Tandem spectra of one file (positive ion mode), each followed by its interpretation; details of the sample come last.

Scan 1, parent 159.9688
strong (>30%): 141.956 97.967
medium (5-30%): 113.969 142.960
Best ion formula, uncertain: C4H2NO4S+. This scan alone may not settle the call. RT 84 s.

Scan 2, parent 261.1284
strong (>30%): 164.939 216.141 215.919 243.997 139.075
Best ion formula, uncertain: C10H22NaO6+. Another ion of the same compound would help confirm this. RT 100 s.

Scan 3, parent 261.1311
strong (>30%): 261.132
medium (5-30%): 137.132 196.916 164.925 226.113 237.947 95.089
Best ion formula, uncertain: C10H22NaO6+. Another ion of the same compound would help confirm this. RT 101 s.

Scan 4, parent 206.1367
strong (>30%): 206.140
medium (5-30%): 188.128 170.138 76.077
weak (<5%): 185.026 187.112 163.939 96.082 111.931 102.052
[M+H]+ of C9H19NO4; best candidate, uncertain: Dexpanthenol, CC(C)(CO)C(O)C(=O)NCCCO. RT 104 s.
Structure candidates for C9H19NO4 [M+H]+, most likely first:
  Dexpanthenol, CC(C)(CO)C(O)C(=O)NCCCO, p=0.56
  something else, p=0.44
Peak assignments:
  m/z 206.140 C9H20NO4+ precursor
  m/z 188.128 C9H18NO3+
  m/z 96.082 C6H10N+
  m/z 76.077 C3H10NO+

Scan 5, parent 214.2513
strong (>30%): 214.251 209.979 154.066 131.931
Best ion formula, uncertain: C14H32N+. Some main peaks are unassigned, so the spectrum may be mixed. RT 110 s.

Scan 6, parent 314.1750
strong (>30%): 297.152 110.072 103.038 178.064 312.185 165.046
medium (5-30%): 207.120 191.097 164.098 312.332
Best ion formula, uncertain: C19H24NO3+. This scan alone may not settle the call. RT 112 s.
Peak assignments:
  m/z 297.152 C19H21O3+
  m/z 103.038 C4H7O3+

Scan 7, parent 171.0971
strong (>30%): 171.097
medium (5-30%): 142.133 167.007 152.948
Ion formula C7H16NaO3+; adduct and structure open. Another ion of the same compound would help confirm this. RT 127 s.

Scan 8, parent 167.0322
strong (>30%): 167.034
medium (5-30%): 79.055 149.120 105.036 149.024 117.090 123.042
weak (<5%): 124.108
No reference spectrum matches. Formula: undetermined. Losses from the precursor: CO2 to 123.042. RT 128 s.

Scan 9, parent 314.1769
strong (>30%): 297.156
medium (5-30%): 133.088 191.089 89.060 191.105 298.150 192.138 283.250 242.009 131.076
Ion formula C19H24NO3+; adduct and structure open. This scan alone may not settle the call. Some main peaks are unassigned, so the spectrum may be mixed. RT 128 s.

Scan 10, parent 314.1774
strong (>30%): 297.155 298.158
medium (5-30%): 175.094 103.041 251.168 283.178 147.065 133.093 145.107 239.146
C12H28NO8+; most likely C12H24O8 as [M+NH4]+. No structure assigned. This scan alone may not settle the call. RT 129 s.
Peak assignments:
  m/z 297.155 C12H25O8+
  m/z 147.065 C6H11O4+
  m/z 103.041 C4H7O3+

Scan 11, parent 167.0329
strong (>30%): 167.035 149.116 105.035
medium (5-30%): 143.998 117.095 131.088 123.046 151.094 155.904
Best ion formula, uncertain: C8H7O4+. This scan alone may not settle the call. Some main peaks are unassigned, so the spectrum may be mixed. RT 130 s.

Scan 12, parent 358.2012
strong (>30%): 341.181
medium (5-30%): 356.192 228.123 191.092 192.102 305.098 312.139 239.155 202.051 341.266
Best ion formula, uncertain: C21H28NO4+. This scan alone may not settle the call. Some main peaks are unassigned, so the spectrum may be mixed. RT 132 s.

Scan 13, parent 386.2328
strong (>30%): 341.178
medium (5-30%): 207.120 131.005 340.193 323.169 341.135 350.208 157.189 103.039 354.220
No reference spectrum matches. Formula: undetermined. Losses from the precursor: C2H7N to 341.178, C2H6O to 340.193. RT 132 s.

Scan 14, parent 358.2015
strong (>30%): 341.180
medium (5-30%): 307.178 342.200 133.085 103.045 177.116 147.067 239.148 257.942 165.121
Best ion formula, uncertain: C21H28NO4+. This scan alone may not settle the call. RT 133 s.

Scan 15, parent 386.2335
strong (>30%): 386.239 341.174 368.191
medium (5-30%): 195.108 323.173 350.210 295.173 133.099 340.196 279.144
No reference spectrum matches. Formula: undetermined. Losses from the precursor: 2 H2O to 350.210, C2H7N to 341.174. RT 133 s.

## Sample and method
Organism or sample type: Homo sapiens
Mass spectrometer: maXis
Preparation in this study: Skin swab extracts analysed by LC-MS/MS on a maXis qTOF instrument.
Material: skin swab extract
Dataset: skin swabs
